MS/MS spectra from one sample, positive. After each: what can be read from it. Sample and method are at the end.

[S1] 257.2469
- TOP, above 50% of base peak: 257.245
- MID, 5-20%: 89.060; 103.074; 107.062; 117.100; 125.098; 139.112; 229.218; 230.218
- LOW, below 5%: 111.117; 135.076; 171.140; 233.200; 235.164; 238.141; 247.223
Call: Ion formula probably C16H33O2+. Elutes at 8.2 min.

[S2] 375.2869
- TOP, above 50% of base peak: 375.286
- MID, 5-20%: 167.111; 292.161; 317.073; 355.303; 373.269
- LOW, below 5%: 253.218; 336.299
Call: Ion formula probably C24H39O3+. This scan alone may not settle the call. Elutes at 8.1 min.

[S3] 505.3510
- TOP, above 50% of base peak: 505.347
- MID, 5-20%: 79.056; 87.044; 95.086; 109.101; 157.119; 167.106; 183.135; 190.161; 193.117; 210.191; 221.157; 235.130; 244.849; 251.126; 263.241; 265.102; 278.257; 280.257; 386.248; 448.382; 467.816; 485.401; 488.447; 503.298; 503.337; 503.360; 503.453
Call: Ion formula probably C30H49O6+. Elutes at 8.2 min.

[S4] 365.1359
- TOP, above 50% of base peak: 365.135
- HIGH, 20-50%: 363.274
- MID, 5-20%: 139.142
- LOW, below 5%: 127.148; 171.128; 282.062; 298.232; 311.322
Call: Ion formula probably C20H22NaO5+. This scan alone may not settle the call. Elutes at 8.1 min.

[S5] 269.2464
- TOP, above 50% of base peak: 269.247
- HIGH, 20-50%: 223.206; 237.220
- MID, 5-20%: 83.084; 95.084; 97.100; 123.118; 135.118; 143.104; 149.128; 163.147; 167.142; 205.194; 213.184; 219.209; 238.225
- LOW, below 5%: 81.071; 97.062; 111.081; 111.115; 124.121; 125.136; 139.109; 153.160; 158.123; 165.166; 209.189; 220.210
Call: Tentatively the lipid FA 16:1 methyl ester (C17H32O2, [M+H]+). Estimated probability 0.58. Elutes at 8.1 min.
Peaks: 269.247 C17H33O2+ precursor; 237.220 C16H29O+ (CH4O lost); 223.206 C15H27O+ (C2H6O lost); 219.209 C16H27+ (CH6O2 lost); 213.184 C13H25O2+ (C4H8 lost); 209.189 C14H25O+ (C3H8O lost); 205.194 C15H25+ (C2H8O2 lost); 167.142 C11H19O+ (C6H14O lost); 135.118 C10H15+ (C7H18O2 lost); 111.115 C8H15+ (C9H18O2 lost); 111.081 C7H11O+ (C10H22O lost); 97.100 C7H13+ (C10H20O2 lost); 83.084 C6H11+ (C11H22O2 lost)

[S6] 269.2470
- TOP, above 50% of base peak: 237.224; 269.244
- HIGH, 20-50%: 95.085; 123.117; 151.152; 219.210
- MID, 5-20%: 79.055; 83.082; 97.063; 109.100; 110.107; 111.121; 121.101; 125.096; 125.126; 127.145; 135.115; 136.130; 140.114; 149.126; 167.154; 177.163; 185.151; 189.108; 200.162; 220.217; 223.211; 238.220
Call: Small ions: 123.117 C9H15+, 95.085 C7H11+. No formula scored well. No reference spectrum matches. Elutes at 8.2 min.

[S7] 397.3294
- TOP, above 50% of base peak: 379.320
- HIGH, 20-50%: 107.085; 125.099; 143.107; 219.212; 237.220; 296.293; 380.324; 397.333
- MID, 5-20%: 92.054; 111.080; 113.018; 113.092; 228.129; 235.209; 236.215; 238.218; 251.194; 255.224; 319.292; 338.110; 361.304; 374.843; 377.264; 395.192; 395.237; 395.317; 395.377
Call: Likely formula C24H44O4 ([M+H]+, ion C24H45O4+). Elutes at 8.1 min.

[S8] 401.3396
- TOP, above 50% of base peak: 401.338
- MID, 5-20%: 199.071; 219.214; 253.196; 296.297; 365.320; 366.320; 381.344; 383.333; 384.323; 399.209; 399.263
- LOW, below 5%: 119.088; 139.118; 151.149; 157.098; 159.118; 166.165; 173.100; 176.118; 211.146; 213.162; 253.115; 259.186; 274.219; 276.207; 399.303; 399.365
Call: Ion formula probably C27H45O2+. Elutes at 8.2 min.

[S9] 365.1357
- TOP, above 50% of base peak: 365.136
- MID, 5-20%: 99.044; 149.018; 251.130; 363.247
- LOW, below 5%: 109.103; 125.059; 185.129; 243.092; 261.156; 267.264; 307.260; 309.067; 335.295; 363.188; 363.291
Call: Ion formula probably C20H22NaO5+. This scan alone may not settle the call. Elutes at 8.2 min.

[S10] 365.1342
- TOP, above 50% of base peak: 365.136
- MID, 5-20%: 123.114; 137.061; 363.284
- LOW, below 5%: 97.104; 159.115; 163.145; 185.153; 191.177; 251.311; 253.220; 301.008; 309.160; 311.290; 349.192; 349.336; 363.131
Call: Ion formula probably C20H22NaO5+. This scan alone may not settle the call. Elutes at 8.1 min.

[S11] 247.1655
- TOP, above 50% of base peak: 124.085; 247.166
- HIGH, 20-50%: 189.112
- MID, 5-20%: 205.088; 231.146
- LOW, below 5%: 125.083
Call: Ion formula probably C12H19N6+. This scan alone may not settle the call. Elutes at 8.2 min.

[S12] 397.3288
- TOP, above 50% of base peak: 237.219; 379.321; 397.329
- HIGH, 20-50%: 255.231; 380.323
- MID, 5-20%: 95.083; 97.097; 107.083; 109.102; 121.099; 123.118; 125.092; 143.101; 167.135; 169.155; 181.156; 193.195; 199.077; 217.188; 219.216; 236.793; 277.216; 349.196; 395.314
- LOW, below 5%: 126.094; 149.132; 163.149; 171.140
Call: Ion formula probably C24H45O4+. This scan alone may not settle the call. Estimated probability 0.90. Elutes at 8.1 min.
Peaks: 397.329 C24H45O4+ precursor; 379.321 C24H43O3+ (H2O lost); 255.231 C16H31O2+ (C8H14O2 lost); 237.219 C16H29O+ (C8H16O3 lost); 193.195 C14H25+; 163.149 C12H19+; 149.132 C11H17+; 123.118 C9H15+

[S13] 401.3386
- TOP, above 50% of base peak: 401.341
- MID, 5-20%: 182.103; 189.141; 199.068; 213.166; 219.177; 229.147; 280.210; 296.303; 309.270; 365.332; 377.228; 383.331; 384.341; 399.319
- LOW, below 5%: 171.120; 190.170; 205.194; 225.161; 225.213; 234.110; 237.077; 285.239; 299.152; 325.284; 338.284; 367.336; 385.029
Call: Composition C27H45O2+; not identified further. This scan alone may not settle the call. Elutes at 8.2 min.

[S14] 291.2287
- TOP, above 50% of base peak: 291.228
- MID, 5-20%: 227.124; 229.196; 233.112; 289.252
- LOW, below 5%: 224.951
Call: Ion formula probably C17H32NaO2+. Another ion of the same compound would help confirm this. Elutes at 8.2 min.

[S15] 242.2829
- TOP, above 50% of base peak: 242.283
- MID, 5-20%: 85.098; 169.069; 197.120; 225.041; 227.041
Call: Composition C16H36N+; not identified further. This scan alone may not settle the call. Elutes at 8.2 min.

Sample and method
Species: Homo sapiens
Mass spectrometer: maXis
Preparation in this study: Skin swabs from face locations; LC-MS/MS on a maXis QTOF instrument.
Material: facial skin swab
Time: day 1, 0 hours after first use
Treatment: Colgate facial cleanser
Study: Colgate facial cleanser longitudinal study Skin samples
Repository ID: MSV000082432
